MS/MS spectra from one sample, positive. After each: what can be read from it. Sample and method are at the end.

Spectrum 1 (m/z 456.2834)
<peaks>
    70.0655 [85] [C4H8N+]
    72.0811 [9] [C4H10N+]
    86.0966 [100] [C5H12N+]
    129.1026 [9] [C6H13N2O+]
    183.1493 [25] [C10H19N2O+]
    184.1085 [14] [C8H14N3O2+]
    195.0763 [20] [C9H11N2O3+]
    211.1441 [14] [C11H19N2O2+]
    212.1032 [28] [C9H14N3O3+]
    220.1449 [10] [C12H18N3O+]
    221.1282 [10] [C12H17N2O2+]
    245.1863 [16] [C12H25N2O3+]
    266.1498 [22] [C13H20N3O3+]
    307.1773 [12] [C15H23N4O3+]
    308.1603 [36] [C15H22N3O4+]
    325.1873 [33] [C15H25N4O4+]
    342.2405 [8]
    456.2839 [10] [C21H38N5O6+ (precursor)]
</peaks>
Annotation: C21H38N5O6+; most likely C21H37N5O6 as [M+H]+. No structure assigned. This scan alone may not settle the call. Estimated probability 0.78. It comes off at 4.2 min.

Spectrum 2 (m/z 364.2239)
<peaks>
    72.0811 [100] [C4H10N+]
    120.0806 [6] [C8H10N+]
    166.0863 [9] [C9H12NO2+]
    171.1493 [77] [C9H19N2O+]
    199.1442 [32] [C10H19N2O2+]
</peaks>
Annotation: Likely Val-Val-Phe, CC(C)C(N)C(=O)NC(C(=O)NC(Cc1ccccc1)C(=O)O)C(C)C or a close isomer (C19H29N3O4, [M+H]+). Estimated probability 0.76. It comes off at 4.1 min.
Candidates for C19H29N3O4 [M+H]+, with the chance of each: Val-Val-Phe, CC(C)C(N)C(=O)NC(C(=O)NC(Cc1ccccc1)C(=O)O)C(C)C 0.76; something else 0.24

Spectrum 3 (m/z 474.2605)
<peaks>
    72.0811 [5] [C4H10N+]
    123.0441 [10] [C7H7O2+ (*Cc1ccc(O)c(O)c1)]
    165.0549 [16] [C9H9O3+ (*C(=O)CCc1ccc(O)c(O)c1)]
    222.1128 [100] [C12H16NO3+ (*CCCNC(=O)CCc1ccc(O)c(O)c1)]
    236.1285 [7] [C13H18NO3+ (*CCCCNC(=O)CCc1ccc(O)c(O)c1)]
    474.2604 [39] [C25H36N3O6+ (precursor)]
</peaks>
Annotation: [M+H]+ of C25H35N3O6, probably Di-dihydrocaffeoyl spermidine, O=C(CCc1ccc(O)c(O)c1)NCCCCNCCCNC(=O)CCc1ccc(O)c(O)c1. Estimated probability 0.82. It comes off at 3.6 min.
Candidates for C25H35N3O6 [M+H]+, with the chance of each: Di-dihydrocaffeoyl spermidine, O=C(CCc1ccc(O)c(O)c1)NCCCCNCCCNC(=O)CCc1ccc(O)c(O)c1 0.82; NCCCCN(CCCNC(=O)CCc1ccc(O)c(O)c1)C(=O)CCc1ccc(O)c(O)c1 0.06; NCCCNCCCCN(C(=O)CCc1ccc(O)c(O)c1)C(=O)CCc1ccc(O)c(O)c1 0.03; NCCCN(CCCCNC(=O)CCc1ccc(O)c(O)c1)C(=O)CCc1ccc(O)c(O)c1 0.03; something else 0.06

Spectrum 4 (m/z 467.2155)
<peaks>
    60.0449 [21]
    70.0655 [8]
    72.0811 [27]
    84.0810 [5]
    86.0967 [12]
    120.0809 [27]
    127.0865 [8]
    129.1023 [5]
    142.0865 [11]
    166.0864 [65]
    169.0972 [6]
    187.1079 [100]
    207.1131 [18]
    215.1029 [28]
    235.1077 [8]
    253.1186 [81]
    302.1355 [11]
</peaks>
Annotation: Small ions: 169.0972 C8H13N2O2+, 142.0865 C7H12NO2+, 129.1023 C6H13N2O+, 127.0865 C6H11N2O+, 120.0809 C8H10N+, 86.0967 C5H12N+, 72.0811 C4H10N+, 70.0655 C4H8N+, 60.0449 C2H6NO+. Tentative formulas, best first: C22H27N8O4+ (100% of fragment height). It comes off at 4.1 min.

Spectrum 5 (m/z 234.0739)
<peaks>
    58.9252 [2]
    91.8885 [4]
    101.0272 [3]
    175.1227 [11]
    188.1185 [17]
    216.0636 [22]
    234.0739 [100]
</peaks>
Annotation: Ion formula probably C10H13NNaO4+. This scan alone may not settle the call. It comes off at 3.8 min.

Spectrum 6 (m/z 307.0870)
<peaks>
    65.0390 [3] [C5H5+]
    84.0809 [3] [C5H10N+]
    86.0965 [2]
    93.0335 [4] [C6H5O+]
    108.0445 [2] [C6H6NO+]
    120.0446 [6] [C7H6NO+ (*c1ccc(NC=O)cc1)]
    123.0791 [8] [C6H9N3+•]
    124.0871 [27] [C6H10N3+ (*Nc1nc(C)cc(C)n1)]
    136.0394 [7] [C7H6NO2+]
    138.0549 [3] [C7H8NO2+]
    148.0507 [6] [C7H6N3O+]
    184.0065 [19] [C7H6NO3S+ (*S(=O)(=O)c1ccc(NC=O)cc1)]
    191.0817 [4] [C10H11N2O2+]
    200.1463 [4]
    204.0440 [31] [C6H10N3O3S+]
    241.1088 [10] [C13H13N4O+]
    289.1187 [3]
    307.0863 [100] [C13H15N4O3S+ (precursor)]
</peaks>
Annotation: [M+H]+ of C13H14N4O3S, probably Cc1cc(C)nc(NS(=O)(=O)c2ccc(NC=O)cc2)n1. Estimated probability 0.72. It comes off at 4.1 min.
Candidates for C13H14N4O3S [M+H]+, with the chance of each: Cc1cc(C)nc(NS(=O)(=O)c2ccc(NC=O)cc2)n1 0.72; something else 0.28

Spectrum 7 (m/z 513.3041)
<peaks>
    70.0655 [51] [C4H8N+]
    86.0966 [100] [C5H12N+]
    125.0711 [7] [C6H9N2O+]
    183.1493 [22] [C10H19N2O+]
    184.1084 [9] [C8H14N3O2+]
    189.1233 [8] [C8H17N2O3+]
    195.0765 [23] [C9H11N2O3+]
    199.1805 [12] [C11H23N2O+]
    211.1440 [12] [C11H19N2O2+]
    212.1032 [41] [C9H14N3O3+]
    220.1446 [12] [C12H18N3O+]
    227.1755 [8] [C12H23N2O2+]
    266.1502 [25] [C13H20N3O3+]
    307.1769 [15] [C15H23N4O3+]
    308.1606 [39] [C15H22N3O4+]
    325.1873 [54] [C15H25N4O4+]
    421.2457 [7] [C21H33N4O5+]
    438.2724 [10] [C21H36N5O5+]
</peaks>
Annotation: C23H41N6O7+; most likely C23H40N6O7 as [M+H]+. No structure assigned. Estimated probability 0.89. It comes off at 4.0 min.

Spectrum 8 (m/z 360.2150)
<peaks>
    69.0704 [5] [C5H9+]
    70.0655 [7] [C4H8N+]
    72.0812 [6] [C4H10N+]
    84.0811 [4] [C5H10N+]
    86.0966 [100] [C5H12N+]
    120.0811 [4] [C8H10N+]
    129.1025 [4] [C6H13N2O+]
    132.1019 [11] [C6H14NO2+]
    183.1129 [10] [C9H15N2O2+]
    201.1236 [30] [C9H17N2O3+]
    229.1186 [30] [C10H17N2O4+]
    247.1292 [19] [C10H19N2O5+]
</peaks>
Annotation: [M+H]+ of C16H29N3O6; a weak lead is Leu-Asp-Ile, CCC(C)C(NC(=O)C(CC(=O)O)NC(=O)C(N)CC(C)C)C(=O)O or something close to it. Estimated probability 0.51. It comes off at 4.0 min.
Candidates for C16H29N3O6 [M+H]+, with the chance of each: Ile-Asp-Ile, CCC(C)C(N)C(=O)NC(CC(=O)O)C(=O)NC(C(=O)O)C(C)CC 0.13; Leu-Asp-Ile, CCC(C)C(NC(=O)C(CC(=O)O)NC(=O)C(N)CC(C)C)C(=O)O 0.08; Ile-Asp-Leu, CCC(C)C(N)C(=O)NC(CC(=O)O)C(=O)NC(CC(C)C)C(=O)O 0.06; Leu-Asp-Leu, CC(C)CC(N)C(=O)NC(CC(=O)O)C(=O)NC(CC(C)C)C(=O)O 0.06; something else 0.67

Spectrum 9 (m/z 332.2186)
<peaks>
    60.0449 [9] [C2H6NO+]
    86.0966 [100] [C5H12N+]
    125.1075 [5] [C7H13N2+]
    132.1020 [20] [C6H14NO2+]
    155.1180 [5] [C8H15N2O+]
    173.1286 [37] [C8H17N2O2+]
    201.1235 [38] [C9H17N2O3+]
    219.1342 [40] [C9H19N2O4+]
</peaks>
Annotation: [M+H]+ of C15H29N3O5; a weak lead is Leu-Ser-Ile, CCC(C)C(NC(=O)C(CO)NC(=O)C(N)CC(C)C)C(=O)O or something close to it. Estimated probability 0.51. It comes off at 4.0 min.
Candidates for C15H29N3O5 [M+H]+, with the chance of each: Ile-Ser-Ile, CCC(C)C(N)C(=O)NC(CO)C(=O)NC(C(=O)O)C(C)CC 0.11; Leu-Ser-Leu, CC(C)CC(N)C(=O)NC(CO)C(=O)NC(CC(C)C)C(=O)O 0.06; Ile-Ser-Leu, CCC(C)C(N)C(=O)NC(CO)C(=O)NC(CC(C)C)C(=O)O 0.04; Leu-Ser-Ile, CCC(C)C(NC(=O)C(CO)NC(=O)C(N)CC(C)C)C(=O)O 0.04; something else 0.75

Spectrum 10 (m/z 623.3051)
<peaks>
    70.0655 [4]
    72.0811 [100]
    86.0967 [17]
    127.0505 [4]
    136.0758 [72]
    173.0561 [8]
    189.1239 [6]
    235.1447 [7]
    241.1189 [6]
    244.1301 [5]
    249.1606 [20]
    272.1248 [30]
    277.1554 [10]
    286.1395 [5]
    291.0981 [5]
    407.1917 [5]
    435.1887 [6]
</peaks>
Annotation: Small ions: 173.0561 C6H9N2O4+, 136.0758 C8H10NO+, 86.0967 C5H12N+, 72.0811 C4H10N+. It comes off at 4.0 min.

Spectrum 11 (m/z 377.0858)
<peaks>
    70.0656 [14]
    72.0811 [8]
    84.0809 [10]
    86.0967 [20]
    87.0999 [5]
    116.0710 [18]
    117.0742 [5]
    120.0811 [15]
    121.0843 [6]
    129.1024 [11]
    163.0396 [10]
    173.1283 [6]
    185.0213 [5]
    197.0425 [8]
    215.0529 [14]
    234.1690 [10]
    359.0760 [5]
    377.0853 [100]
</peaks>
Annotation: Precursor loses H2O to 359.0760. Small ions: 129.1024 C6H13N2O+, 120.0811 C8H10N+, 116.0710 C5H10NO2+, 86.0967 C5H12N+, 84.0809 C5H10N+, 72.0811 C4H10N+, 70.0656 C4H8N+. It comes off at 3.9 min.

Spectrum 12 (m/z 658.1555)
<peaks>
    84.0443 [11] [C4H6NO+]
    85.0399 [39] [C3H5N2O+]
    86.0965 [10] [C5H12N+]
    113.0346 [18] [C4H5N2O2+]
    125.0347 [54] [C5H5N2O2+]
    130.0498 [9] [C5H8NO3+]
    131.0453 [100] [C4H7N2O3+]
    145.0609 [58] [C5H9N2O3+]
    179.0163 [29] [C9H7O2S+]
    192.0114 [11] [C9H6NO2S+]
    207.0107 [25]
    219.0116 [25] [C11H7O3S+]
    234.0222 [93] [C11H8NO3S+]
    262.0170 [13] [C12H8NO4S+]
    292.0274 [23]
    295.0388 [40]
    320.0244 [12] [C10H10NO11+]
    337.0484 [21] [C14H13N2O6S+]
</peaks>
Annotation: Ion formula probably C26H32N3O15S+. Estimated probability 0.59. It comes off at 3.4 min.

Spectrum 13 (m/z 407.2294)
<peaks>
    86.0966 [100] [C5H12N+]
    120.0811 [6] [C8H10N+]
    131.1180 [20] [C6H15N2O+]
    166.0867 [7] [C9H12NO2+]
    208.0972 [5] [C11H14NO3+]
    225.1238 [11] [C11H17N2O3+]
    242.1502 [27] [C11H20N3O3+]
    276.1345 [13] [C14H18N3O3+]
    277.1187 [7] [C14H17N2O4+]
</peaks>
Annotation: [M+H]+ of C20H30N4O5; a weak lead is Leu-Gln-Phe, CC(C)CC(N)C(=O)NC(CCC(N)=O)C(=O)NC(Cc1ccccc1)C(=O)O or something close to it. Estimated probability 0.52. It comes off at 4.3 min.
Candidates for C20H30N4O5 [M+H]+, with the chance of each: Ile-Gln-Phe, CCC(C)C(N)C(=O)NC(CCC(N)=O)C(=O)NC(Cc1ccccc1)C(=O)O 0.30; Leu-Gln-Phe, CC(C)CC(N)C(=O)NC(CCC(N)=O)C(=O)NC(Cc1ccccc1)C(=O)O 0.11; something else 0.59

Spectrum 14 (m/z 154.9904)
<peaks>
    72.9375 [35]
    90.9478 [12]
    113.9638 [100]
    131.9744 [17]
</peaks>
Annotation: Likely inorganic or metal-containing ion. Estimated probability 0.80. It comes off at 4.3 min.

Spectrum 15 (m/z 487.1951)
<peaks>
    69.0340 [8] [C4H5O+]
    70.0655 [5] [C4H8N+]
    71.0495 [4] [C4H7O+]
    81.0337 [14] [C5H5O+]
    86.0966 [70] [C5H12N+]
    99.0442 [5] [C5H7O2+]
    133.0610 [14] [C4H9N2O3+]
    148.0606 [9] [C5H10NO4+]
    175.0865 [5] [C10H11N2O+]
    191.0817 [100] [C10H11N2O2+]
    199.1807 [28] [C11H23N2O+]
    227.1756 [19] [C12H23N2O2+]
    261.1449 [26] [C11H21N2O5+]
    307.1293 [51] [C15H19N2O5+]
    325.1397 [100] [C15H21N2O6+]
</peaks>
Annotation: C21H31N2O11+; most likely C21H30N2O11 as [M+H]+. No structure assigned. Estimated probability 0.75. It comes off at 4.2 min.

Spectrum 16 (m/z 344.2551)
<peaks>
    72.0811 [55] [C4H10N+]
    86.0966 [91] [C5H12N+]
    132.1019 [5] [C6H14NO2+]
    185.1650 [100] [C10H21N2O+]
    213.1599 [41] [C11H21N2O2+]
    231.1705 [7] [C11H23N2O3+]
</peaks>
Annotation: [M+H]+ of C17H33N3O4; a weak lead is Val-Leu-Ile, CCC(C)C(NC(=O)C(CC(C)C)NC(=O)C(N)C(C)C)C(=O)O or something close to it. Estimated probability 0.52. It comes off at 4.3 min.
Candidates for C17H33N3O4 [M+H]+, with the chance of each: Val-Ile-Ile, CCC(C)C(NC(=O)C(NC(=O)C(N)C(C)C)C(C)CC)C(=O)O 0.06; Val-Ile-Leu, CCC(C)C(NC(=O)C(N)C(C)C)C(=O)NC(CC(C)C)C(=O)O 0.04; Val-Leu-Ile, CCC(C)C(NC(=O)C(CC(C)C)NC(=O)C(N)C(C)C)C(=O)O 0.03; something else 0.87

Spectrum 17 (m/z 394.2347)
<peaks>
    72.0812 [33] [C4H10N+]
    86.0966 [5] [C5H12N+]
    136.0759 [100] [C8H10NO+]
    235.1444 [51] [C13H19N2O2+]
    263.1393 [14] [C14H19N2O3+]
    295.1656 [11] [C15H23N2O4+]
</peaks>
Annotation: [M+H]+ of C20H31N3O5; a weak lead is Tyr-Val-Leu, CC(C)CC(NC(=O)C(NC(=O)C(N)Cc1ccc(O)cc1)C(C)C)C(=O)O or something close to it. Estimated probability 0.52. It comes off at 3.9 min.
Candidates for C20H31N3O5 [M+H]+, with the chance of each: Tyr-Val-Leu, CC(C)CC(NC(=O)C(NC(=O)C(N)Cc1ccc(O)cc1)C(C)C)C(=O)O 0.25; Tyr-Val-Ile, CCC(C)C(NC(=O)C(NC(=O)C(N)Cc1ccc(O)cc1)C(C)C)C(=O)O 0.07; something else 0.68

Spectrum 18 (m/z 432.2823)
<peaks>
    70.0655 [6]
    86.0966 [4]
    87.0442 [5] [C4H7O2+]
    89.0599 [100] [C4H9O2+ (*CCOCCO)]
    133.0861 [66] [C6H13O3+ (*CCOCCOCCO)]
    177.1123 [15] [C8H17O4+ (*CCOCCOCCOCCO)]
    415.2541 [12] [C18H39O10+]
</peaks>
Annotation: [M+NH4]+ of C18H38O10, probably Nonaethylene glycol, OCCOCCOCCOCCOCCOCCOCCOCCOCCO. Estimated probability 0.87. It comes off at 4.4 min.
Candidates for C18H38O10 [M+NH4]+, with the chance of each: Nonaethylene glycol, OCCOCCOCCOCCOCCOCCOCCOCCOCCO 0.87; something else 0.13

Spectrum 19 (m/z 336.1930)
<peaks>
    55.0549 [5] [C4H7+]
    70.0654 [9] [C4H8N+]
    72.0812 [92] [C4H10N+]
    74.0602 [4] [C3H8NO+]
    84.0447 [4] [C4H6NO+]
    84.0811 [7] [C5H10N+]
    86.0966 [10] [C5H12N+]
    110.0711 [4] [C5H8N3+]
    120.0810 [28] [C8H10N+]
    129.1024 [6] [C6H13N2O+]
    143.1181 [100] [C7H15N2O+]
    166.0864 [41] [C9H12NO2+]
    171.1130 [44] [C8H15N2O2+]
    237.1231 [13] [C12H17N2O3+]
</peaks>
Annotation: [M+H]+ of C17H25N3O4; a weak lead is Ala-Val-Phe, CC(N)C(=O)NC(C(=O)NC(Cc1ccccc1)C(=O)O)C(C)C or something close to it. Estimated probability 0.53. It comes off at 3.5 min.
Candidates for C17H25N3O4 [M+H]+, with the chance of each: Ala-Val-Phe, CC(N)C(=O)NC(C(=O)NC(Cc1ccccc1)C(=O)O)C(C)C 0.25; Val-Ala-Phe, CC(NC(=O)C(N)C(C)C)C(=O)NC(Cc1ccccc1)C(=O)O 0.07; something else 0.68

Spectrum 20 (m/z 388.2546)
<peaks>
    89.0598 [100] [C4H9O2+ (*CCOCCO)]
    133.0860 [64] [C6H13O3+ (*CCOCCOCCO)]
    177.1123 [17] [C8H17O4+ (*CCOCCOCCOCCO)]
    371.2279 [24] [C16H35O9+]
</peaks>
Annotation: [M+NH4]+ of C16H34O9, probably Octaethylene glycol, OCCOCCOCCOCCOCCOCCOCCOCCO. Estimated probability 0.90. It comes off at 4.1 min.
Candidates for C16H34O9 [M+NH4]+, with the chance of each: Octaethylene glycol, OCCOCCOCCOCCOCCOCCOCCOCCO 0.90; something else 0.10

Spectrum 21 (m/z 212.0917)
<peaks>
    80.0497 [5] [C5H6N+]
    87.0442 [6] [C4H7O2+]
    136.0758 [100] [C8H10NO+]
    148.0757 [4] [C9H10NO+]
    152.0707 [13] [C8H10NO2+]
    154.0863 [12] [C8H12NO2+]
    166.0864 [11] [C9H12NO2+]
    194.0811 [8] [C10H12NO3+]
    212.0902 [6] [C10H14NO4+ (precursor)]
</peaks>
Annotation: [M+H]+ of C10H13NO4; best candidate, uncertain: 4-[2-(2-hydroxyacetyl)pyrrol-1-yl]butanoic acid, O=C(O)CCCn1cccc1C(=O)CO. Estimated probability 0.52. It comes off at 4.2 min.
Candidates for C10H13NO4 [M+H]+, with the chance of each: 4-[2-(2-hydroxyacetyl)pyrrol-1-yl]butanoic acid, O=C(O)CCCn1cccc1C(=O)CO 0.52; 4-[2-formyl-5-(hydroxymethyl)pyrrol-1-yl]butanoic acid, O=Cc1ccc(CO)n1CCCC(=O)O 0.05; something else 0.43

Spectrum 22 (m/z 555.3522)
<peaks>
    70.0656 [49] [C4H8N+]
    72.0811 [13] [C4H10N+]
    84.0814 [4] [C5H10N+]
    86.0967 [22] [C5H12N+]
    129.1028 [6] [C6H13N2O+]
    133.0611 [9] [C4H9N2O3+]
    185.1650 [20] [C10H21N2O+]
    213.0876 [12] [C9H13N2O4+]
    213.1598 [19] [C11H21N2O2+]
    230.1139 [100] [C9H16N3O4+]
    343.1989 [7] [C15H27N4O5+]
</peaks>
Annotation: C26H47N6O7+; most likely C26H46N6O7 as [M+H]+. No structure assigned. Estimated probability 0.88. It comes off at 4.4 min.

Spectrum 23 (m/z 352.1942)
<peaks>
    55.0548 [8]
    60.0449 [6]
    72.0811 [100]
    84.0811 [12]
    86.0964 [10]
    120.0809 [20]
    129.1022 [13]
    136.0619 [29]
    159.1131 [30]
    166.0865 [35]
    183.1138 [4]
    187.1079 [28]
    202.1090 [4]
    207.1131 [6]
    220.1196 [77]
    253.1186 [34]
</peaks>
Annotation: Small ions: 159.1131 C7H15N2O2+, 136.0619 C5H6N5+, 129.1022 C6H13N2O+, 120.0809 C8H10N+, 86.0964 C5H12N+, 84.0811 C5H10N+, 72.0811 C4H10N+, 60.0449 C2H6NO+, 55.0548 C4H7+. It comes off at 3.5 min.

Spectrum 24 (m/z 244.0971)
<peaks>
    79.0545 [3] [C6H7+]
    96.0445 [51] [C5H6NO+]
    103.0544 [37] [C8H7+]
    107.0493 [20] [C7H7O+]
    128.9508 [3]
    130.9668 [2]
    131.0493 [49] [C9H7O+]
    138.0914 [7]
    149.0599 [7] [C9H9O2+]
    168.1022 [3]
    180.1021 [5]
    196.0952 [2]
    198.1127 [36]
    244.0972 [100] [C14H14NO3+ (precursor)]
</peaks>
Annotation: [M]+ of C14H14NO3; best candidate, uncertain: 2-(3-hydroxypyridin-1-ium-1-yl)-3-phenylpropanoate, O=C(O)C(Cc1ccccc1)[n+]1cccc(O)c1. Estimated probability 0.57. It comes off at 3.7 min.
Candidates for C14H14NO3 [M]+, with the chance of each: 2-(3-hydroxypyridin-1-ium-1-yl)-3-phenylpropanoate, O=C(O)C(Cc1ccccc1)[n+]1cccc(O)c1 0.57; something else 0.43

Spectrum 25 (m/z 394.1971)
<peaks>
    72.0811 [8] [C4H10N+]
    84.0811 [5] [C5H10N+]
    86.0966 [70] [C5H12N+]
    120.0809 [100] [C8H10N+]
    185.1654 [5] [C10H21N2O+]
    233.1652 [61] [C14H21N2O+]
    261.1600 [18] [C15H21N2O2+]
    281.1137 [12] [C13H17N2O5+]
</peaks>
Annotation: [M+H]+ of C19H27N3O6; a weak lead is Leu-Phe-Asp, CC(C)CC(N)C(=O)NC(Cc1ccccc1)C(=O)NC(CC(=O)O)C(=O)O or something close to it. Estimated probability 0.53. It comes off at 3.5 min.
Candidates for C19H27N3O6 [M+H]+, with the chance of each: Ile-Phe-Asp, CCC(C)C(N)C(=O)NC(Cc1ccccc1)C(=O)NC(CC(=O)O)C(=O)O 0.30; Leu-Phe-Asp, CC(C)CC(N)C(=O)NC(Cc1ccccc1)C(=O)NC(CC(=O)O)C(=O)O 0.09; something else 0.61

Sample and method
Acquired on: Q Exactive
Extract: methanol-water 1:1
Method: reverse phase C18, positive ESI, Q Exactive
Material: Fries
Project: Burger ingredients common human diet
